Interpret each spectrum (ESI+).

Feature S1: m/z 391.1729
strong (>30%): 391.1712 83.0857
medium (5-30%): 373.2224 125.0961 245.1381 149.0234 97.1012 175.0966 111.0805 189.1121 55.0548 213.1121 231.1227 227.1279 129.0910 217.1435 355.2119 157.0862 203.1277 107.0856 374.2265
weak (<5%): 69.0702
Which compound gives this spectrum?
Tentative composition C19H28NaO7+. This spectrum alone may not be enough to confirm it. Retention 2.8 min.
Fragment ions: 391.1712 = C19H28NaO7+ (precursor); 245.1381 = C12H21O5+; 231.1227 = C11H19O5+; 227.1279 = C12H19O4+; 217.1435 = C11H21O4+; 213.1121 = C11H17O4+; 203.1277 = C10H19O4+; 189.1121 = C9H17O4+; 175.0966 = C8H15O4+; 157.0862 = C8H13O3+; 149.0234 = C8H5O3+; 129.0910 = C7H13O2+; 125.0961 = C8H13O+; 111.0805 = C7H11O+; 107.0856 = C8H11+; 97.1012 = C7H13+; 83.0857 = C6H11+; 69.0702 = C5H9+; 55.0548 = C4H7+

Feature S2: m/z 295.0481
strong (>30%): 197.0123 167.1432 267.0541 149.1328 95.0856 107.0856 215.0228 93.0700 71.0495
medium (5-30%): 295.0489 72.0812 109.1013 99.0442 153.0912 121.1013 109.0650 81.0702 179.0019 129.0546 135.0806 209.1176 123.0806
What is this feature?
Precursor loses CO to 267.0541. Fragments with one fitting formula: 109.1013 C8H13+, 107.0856 C8H11+, 95.0856 C7H11+, 93.0700 C7H9+, 81.0702 C6H9+, 72.0812 C4H10N+. Retention 2.5 min.

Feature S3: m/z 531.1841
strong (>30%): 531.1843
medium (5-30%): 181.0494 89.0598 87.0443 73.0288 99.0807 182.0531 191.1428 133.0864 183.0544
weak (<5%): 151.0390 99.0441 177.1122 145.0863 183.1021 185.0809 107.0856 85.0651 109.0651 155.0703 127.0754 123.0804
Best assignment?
Tentative composition C25H32NaO11+. Retention 2.4 min.
Fragment ions: 531.1843 = C25H32NaO11+ (precursor); 191.1428 = C13H19O+; 185.0809 = C9H13O4+; 183.1021 = C10H15O3+; 181.0494 = C9H9O4+; 177.1122 = C8H17O4+; 155.0703 = C8H11O3+; 151.0390 = C8H7O3+; 145.0863 = C7H13O3+; 133.0864 = C6H13O3+; 127.0754 = C7H11O2+; 123.0804 = C8H11O+; 109.0651 = C7H9O+; 107.0856 = C8H11+; 99.0807 = C6H11O+; 99.0441 = C5H7O2+; 89.0598 = C4H9O2+; 87.0443 = C4H7O2+; 85.0651 = C5H9O+; 73.0288 = C3H5O2+

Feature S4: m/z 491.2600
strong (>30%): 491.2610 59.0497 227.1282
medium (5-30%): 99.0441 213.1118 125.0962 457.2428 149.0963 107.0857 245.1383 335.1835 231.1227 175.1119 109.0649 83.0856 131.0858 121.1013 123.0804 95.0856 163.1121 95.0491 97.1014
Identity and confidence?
Likely formula C25H40O8 ([M+Na]+, ion C25H40NaO8+). Retention 2.9 min.
Fragment ions: 491.2610 = C25H40NaO8+ (precursor); 245.1383 = C12H21O5+; 231.1227 = C11H19O5+; 227.1282 = C12H19O4+; 213.1118 = C11H17O4+; 175.1119 = C12H15O+; 163.1121 = C11H15O+; 149.0963 = C10H13O+; 131.0858 = C10H11+; 125.0962 = C8H13O+; 123.0804 = C8H11O+; 121.1013 = C9H13+; 109.0649 = C7H9O+; 107.0857 = C8H11+; 99.0441 = C5H7O2+; 97.1014 = C7H13+; 95.0856 = C7H11+; 95.0491 = C6H7O+; 83.0856 = C6H11+; 59.0497 = C3H7O+

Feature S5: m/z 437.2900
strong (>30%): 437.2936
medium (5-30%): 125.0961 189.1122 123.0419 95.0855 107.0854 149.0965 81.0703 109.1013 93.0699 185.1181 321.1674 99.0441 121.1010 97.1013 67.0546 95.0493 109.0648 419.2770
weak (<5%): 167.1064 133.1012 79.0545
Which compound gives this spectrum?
Fragments with one fitting formula: 133.1012 C10H13+, 121.1010 C9H13+, 109.1013 C8H13+, 107.0854 C8H11+, 97.1013 C7H13+, 95.0855 C7H11+, 93.0699 C7H9+, 81.0703 C6H9+, 79.0545 C6H7+, 67.0546 C5H7+. Retention 2.9 min.

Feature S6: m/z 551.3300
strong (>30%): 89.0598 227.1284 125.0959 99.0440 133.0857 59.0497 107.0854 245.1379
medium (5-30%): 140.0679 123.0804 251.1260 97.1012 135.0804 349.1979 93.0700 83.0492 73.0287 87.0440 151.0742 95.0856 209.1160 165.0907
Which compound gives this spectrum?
Fragments with one fitting formula: 107.0854 C8H11+, 97.1012 C7H13+, 95.0856 C7H11+, 93.0700 C7H9+, 89.0598 C4H9O2+, 87.0440 C4H7O2+, 73.0287 C3H5O2+, 59.0497 C3H7O+. Commonly read as 89.0598 (polyethylene glycol unit), though other structures fit. Retention 2.8 min.

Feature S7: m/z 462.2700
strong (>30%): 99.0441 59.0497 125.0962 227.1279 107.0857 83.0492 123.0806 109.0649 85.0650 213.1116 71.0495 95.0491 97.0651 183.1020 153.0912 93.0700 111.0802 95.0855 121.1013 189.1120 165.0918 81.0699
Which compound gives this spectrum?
Likely formula C22H36O9 ([M+NH4]+, ion C22H40NO9+). Retention 2.8 min.
Fragment ions: 227.1279 = C12H19O4+; 213.1116 = C11H17O4+; 189.1120 = C9H17O4+; 183.1020 = C10H15O3+; 165.0918 = C10H13O2+; 153.0912 = C9H13O2+; 125.0962 = C8H13O+; 123.0806 = C8H11O+; 121.1013 = C9H13+; 111.0802 = C7H11O+; 109.0649 = C7H9O+; 107.0857 = C8H11+; 99.0441 = C5H7O2+; 97.0651 = C6H9O+; 95.0855 = C7H11+; 95.0491 = C6H7O+; 93.0700 = C7H9+; 85.0650 = C5H9O+; 83.0492 = C5H7O+; 81.0699 = C6H9+; 71.0495 = C4H7O+; 59.0497 = C3H7O+

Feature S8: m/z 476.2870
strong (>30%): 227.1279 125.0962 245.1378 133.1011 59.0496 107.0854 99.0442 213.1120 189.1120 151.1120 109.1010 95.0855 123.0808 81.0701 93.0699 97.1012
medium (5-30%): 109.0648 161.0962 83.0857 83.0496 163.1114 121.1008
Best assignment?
Likely formula C23H38O9 ([M+NH4]+, ion C23H42NO9+). Retention 2.9 min.
Fragment ions: 245.1378 = C12H21O5+; 227.1279 = C12H19O4+; 213.1120 = C11H17O4+; 189.1120 = C9H17O4+; 163.1114 = C11H15O+; 161.0962 = C11H13O+; 151.1120 = C10H15O+; 133.1011 = C10H13+; 125.0962 = C8H13O+; 123.0808 = C8H11O+; 121.1008 = C9H13+; 109.1010 = C8H13+; 109.0648 = C7H9O+; 107.0854 = C8H11+; 99.0442 = C5H7O2+; 97.1012 = C7H13+; 95.0855 = C7H11+; 93.0699 = C7H9+; 83.0857 = C6H11+; 83.0496 = C5H7O+; 81.0701 = C6H9+; 59.0496 = C3H7O+

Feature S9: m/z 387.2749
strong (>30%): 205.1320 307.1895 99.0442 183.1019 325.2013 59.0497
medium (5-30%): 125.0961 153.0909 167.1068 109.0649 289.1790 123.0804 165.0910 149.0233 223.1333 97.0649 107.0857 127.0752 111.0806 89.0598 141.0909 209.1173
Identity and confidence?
Tentative composition C20H36N4NaO2+. This scan alone may not settle the call. Retention 2.5 min.
Fragment ions: 205.1320 = C10H18N2NaO+; 183.1019 = C11H14NNa+•; 167.1068 = C10H15O2+; 165.0910 = C10H13O2+; 153.0909 = C9H13O2+; 141.0909 = C8H13O2+; 127.0752 = C7H11O2+; 125.0961 = C8H13O+; 123.0804 = C8H11O+; 111.0806 = C7H11O+; 109.0649 = C7H9O+; 107.0857 = C8H11+; 99.0442 = C5H7O2+; 97.0649 = C6H9O+; 59.0497 = C3H7O+

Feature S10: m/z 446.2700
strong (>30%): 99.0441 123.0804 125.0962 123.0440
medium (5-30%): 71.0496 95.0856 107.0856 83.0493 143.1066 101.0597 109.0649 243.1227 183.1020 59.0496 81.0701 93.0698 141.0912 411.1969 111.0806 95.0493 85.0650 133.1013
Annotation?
Fragments with one fitting formula: 133.1013 C10H13+, 107.0856 C8H11+, 95.0856 C7H11+, 93.0698 C7H9+, 81.0701 C6H9+, 71.0496 C4H7O+, 59.0496 C3H7O+. Ranked ion formulas (unconfirmed): C29H36NO3+ (score 0.29, explains 92%). Retention 2.8 min.

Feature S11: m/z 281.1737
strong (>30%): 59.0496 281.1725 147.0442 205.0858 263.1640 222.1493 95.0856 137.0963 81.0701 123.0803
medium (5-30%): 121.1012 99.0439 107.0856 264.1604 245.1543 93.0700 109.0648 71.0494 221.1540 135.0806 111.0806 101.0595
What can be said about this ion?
Precursor loses H2O to 263.1640, C2H4O2 to 221.1540. Ranked ion formulas (unconfirmed): C16H25O4+ (score 0.80, explains 83%). If C16H25O4+: assigned ions: 263.1640 C16H23O3+, 245.1543 C16H21O2+, 221.1540 C14H21O2+, 147.0442 C9H7O2+, 137.0963 C9H13O+, 135.0806 C9H11O+, 123.0803 C8H11O+, 121.1012 C9H13+, 111.0806 C7H11O+, 109.0648 C7H9O+, 107.0856 C8H11+, 101.0595 C5H9O2+, 99.0439 C5H7O2+, 95.0856 C7H11+, 93.0700 C7H9+, 81.0701 C6H9+, 71.0494 C4H7O+, 59.0496 C3H7O+. Retention 2.9 min.

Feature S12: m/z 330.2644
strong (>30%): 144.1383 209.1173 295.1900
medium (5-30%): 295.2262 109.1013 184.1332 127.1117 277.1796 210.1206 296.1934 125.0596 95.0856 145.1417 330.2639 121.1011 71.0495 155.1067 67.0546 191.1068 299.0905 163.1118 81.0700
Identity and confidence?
Likely formula C18H35NO4 ([M+H]+, ion C18H36NO4+). Retention 2.8 min.
Fragment ions: 330.2639 = C18H36NO4+ (precursor); 295.2262 = C18H31O3+ (loss of H2O + NH3); 184.1332 = C10H18NO2+; 163.1118 = C11H15O+; 155.1067 = C9H15O2+; 144.1383 = C8H18NO+; 127.1117 = C8H15O+; 125.0596 = C7H9O2+; 121.1011 = C9H13+; 109.1013 = C8H13+; 95.0856 = C7H11+; 81.0700 = C6H9+; 71.0495 = C4H7O+; 67.0546 = C5H7+

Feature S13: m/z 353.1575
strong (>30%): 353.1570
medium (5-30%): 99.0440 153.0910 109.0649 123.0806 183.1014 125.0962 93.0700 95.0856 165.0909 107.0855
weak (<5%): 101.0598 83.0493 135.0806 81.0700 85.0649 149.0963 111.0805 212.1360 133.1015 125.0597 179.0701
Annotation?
Tentative composition C16H26NaO7+. Retention 2.6 min.
Fragment ions: 353.1570 = C16H26NaO7+ (precursor); 183.1014 = C10H15O3+; 179.0701 = C10H11O3+; 165.0909 = C10H13O2+; 153.0910 = C9H13O2+; 149.0963 = C10H13O+; 135.0806 = C9H11O+; 133.1015 = C10H13+; 125.0962 = C8H13O+; 125.0597 = C7H9O2+; 123.0806 = C8H11O+; 111.0805 = C7H11O+; 109.0649 = C7H9O+; 107.0855 = C8H11+; 101.0598 = C5H9O2+; 99.0440 = C5H7O2+; 95.0856 = C7H11+; 93.0700 = C7H9+; 85.0649 = C5H9O+; 83.0493 = C5H7O+; 81.0700 = C6H9+

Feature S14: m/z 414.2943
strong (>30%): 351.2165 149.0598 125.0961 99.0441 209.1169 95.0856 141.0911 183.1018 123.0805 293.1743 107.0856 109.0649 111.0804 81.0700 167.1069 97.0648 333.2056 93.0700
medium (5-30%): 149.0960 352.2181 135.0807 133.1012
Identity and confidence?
Fragments with one fitting formula: 133.1012 C10H13+, 107.0856 C8H11+, 95.0856 C7H11+, 93.0700 C7H9+, 81.0700 C6H9+. Retention 2.9 min.

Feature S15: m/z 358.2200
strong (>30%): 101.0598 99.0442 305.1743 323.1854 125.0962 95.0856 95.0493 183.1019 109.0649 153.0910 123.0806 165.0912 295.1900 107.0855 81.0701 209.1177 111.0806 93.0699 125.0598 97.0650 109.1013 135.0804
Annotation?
Fragments with one fitting formula: 109.1013 C8H13+, 107.0855 C8H11+, 95.0856 C7H11+, 93.0699 C7H9+, 81.0701 C6H9+. Ranked ion formulas (unconfirmed): C18H32NO6+ (score 0.32, explains 100%). Retention 2.7 min.

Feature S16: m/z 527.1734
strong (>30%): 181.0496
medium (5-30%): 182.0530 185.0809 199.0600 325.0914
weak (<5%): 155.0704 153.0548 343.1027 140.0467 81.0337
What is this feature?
Tentatively COc1cc(C(=O)OCC2OC(Oc3cc(OC)c(OC)c(OC)c3)C(O)C(O)C2O)cc(OC)c1O or a related isomer (C24H30O13, [M+H]+). Retention 2.4 min.
Fragment ions: 325.0914 = C15H17O8+; 199.0600 = C9H11O5+; 185.0809 = C9H13O4+; 181.0496 = C9H9O4+; 155.0704 = C8H11O3+; 153.0548 = C8H9O3+
Candidates for C24H30O13 [M+H]+, with the chance of each: COc1cc(C(=O)OCC2OC(Oc3cc(OC)c(OC)c(OC)c3)C(O)C(O)C2O)cc(OC)c1O (0.12); COc1cc(OC)c(OC2OC(COC(=O)c3cc(OC)c(O)c(OC)c3)C(O)C(O)C2O)c(OC)c1 (in silico) (0.04); something else (0.84)

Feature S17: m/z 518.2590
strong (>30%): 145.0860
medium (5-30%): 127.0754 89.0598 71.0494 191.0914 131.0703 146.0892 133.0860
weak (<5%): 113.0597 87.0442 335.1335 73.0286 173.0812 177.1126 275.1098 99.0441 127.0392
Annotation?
Likely formula C24H36O11 ([M+NH4]+, ion C24H40NO11+). Retention 2.6 min.
Fragment ions: 191.0914 = C8H15O5+; 145.0860 = C7H13O3+; 133.0860 = C6H13O3+; 131.0703 = C6H11O3+; 127.0754 = C7H11O2+; 113.0597 = C6H9O2+; 89.0598 = C4H9O2+; 71.0494 = C4H7O+

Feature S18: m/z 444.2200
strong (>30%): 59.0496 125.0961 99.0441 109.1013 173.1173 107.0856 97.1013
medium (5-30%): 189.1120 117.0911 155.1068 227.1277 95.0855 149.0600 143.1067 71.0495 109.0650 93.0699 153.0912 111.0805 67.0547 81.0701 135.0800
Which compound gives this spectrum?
Tentative composition C19H35NNaO9+. Another ion of the same compound would help confirm this. Retention 2.9 min.
Fragment ions: 227.1277 = C12H19O4+; 189.1120 = C9H17O4+; 173.1173 = C9H17O3+; 155.1068 = C9H15O2+; 153.0912 = C9H13O2+; 149.0600 = C9H9O2+; 143.1067 = C8H15O2+; 135.0800 = C9H11O+; 125.0961 = C8H13O+; 117.0911 = C6H13O2+; 111.0805 = C7H11O+; 109.1013 = C8H13+; 109.0650 = C7H9O+; 107.0856 = C8H11+; 99.0441 = C5H7O2+; 97.1013 = C7H13+; 95.0855 = C7H11+; 93.0699 = C7H9+; 81.0701 = C6H9+; 71.0495 = C4H7O+; 67.0547 = C5H7+; 59.0496 = C3H7O+

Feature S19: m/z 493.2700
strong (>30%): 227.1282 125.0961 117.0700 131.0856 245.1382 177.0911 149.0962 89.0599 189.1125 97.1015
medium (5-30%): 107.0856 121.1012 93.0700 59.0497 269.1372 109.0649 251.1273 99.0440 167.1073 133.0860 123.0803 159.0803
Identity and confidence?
Fragments with one fitting formula: 131.0856 C10H11+, 121.1012 C9H13+, 117.0700 C9H9+, 107.0856 C8H11+, 97.1015 C7H13+, 93.0700 C7H9+, 89.0599 C4H9O2+, 59.0497 C3H7O+. Commonly read as 89.0599 (polyethylene glycol unit), though other structures fit. Retention 2.8 min.

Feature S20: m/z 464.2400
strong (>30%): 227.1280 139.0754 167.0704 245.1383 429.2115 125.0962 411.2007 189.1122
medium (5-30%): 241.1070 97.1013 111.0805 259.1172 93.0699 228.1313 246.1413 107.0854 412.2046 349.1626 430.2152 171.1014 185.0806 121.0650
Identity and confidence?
Fragments with one fitting formula: 107.0854 C8H11+, 97.1013 C7H13+, 93.0699 C7H9+. Retention 2.7 min.

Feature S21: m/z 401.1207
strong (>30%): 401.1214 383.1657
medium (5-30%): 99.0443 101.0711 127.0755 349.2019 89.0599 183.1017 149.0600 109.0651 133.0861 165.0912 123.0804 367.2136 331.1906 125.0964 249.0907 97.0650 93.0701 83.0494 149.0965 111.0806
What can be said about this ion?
Likely formula C19H22O8 ([M+Na]+, ion C19H22NaO8+). This scan alone may not settle the call. Retention 2.3 min.
Fragment ions: 401.1214 = C19H22NaO8+ (precursor); 249.0907 = C17H13O2+; 183.1017 = C10H15O3+; 165.0912 = C10H13O2+; 149.0965 = C10H13O+; 149.0600 = C9H9O2+; 133.0861 = C6H13O3+; 127.0755 = C7H11O2+; 125.0964 = C8H13O+; 123.0804 = C8H11O+; 111.0806 = C7H11O+; 109.0651 = C7H9O+; 99.0443 = C5H7O2+; 97.0650 = C6H9O+; 93.0701 = C7H9+; 89.0599 = C4H9O2+; 83.0494 = C5H7O+

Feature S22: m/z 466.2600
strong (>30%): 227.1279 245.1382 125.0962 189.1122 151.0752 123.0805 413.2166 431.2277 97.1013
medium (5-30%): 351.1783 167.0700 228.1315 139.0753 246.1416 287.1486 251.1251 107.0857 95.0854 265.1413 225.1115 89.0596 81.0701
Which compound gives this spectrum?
Fragments with one fitting formula: 107.0857 C8H11+, 97.1013 C7H13+, 95.0854 C7H11+, 89.0596 C4H9O2+, 81.0701 C6H9+. Commonly read as 89.0596 (polyethylene glycol unit), though other structures fit. Retention 2.7 min.

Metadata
Organism or sample type: Homo sapiens
Instrument: Q Exactive
Run details: extract: ethanol-water (9:1); time: day 6; method: C18 reverse phase, positive ESI, Q Exactive; material: arm skin swab
Accession: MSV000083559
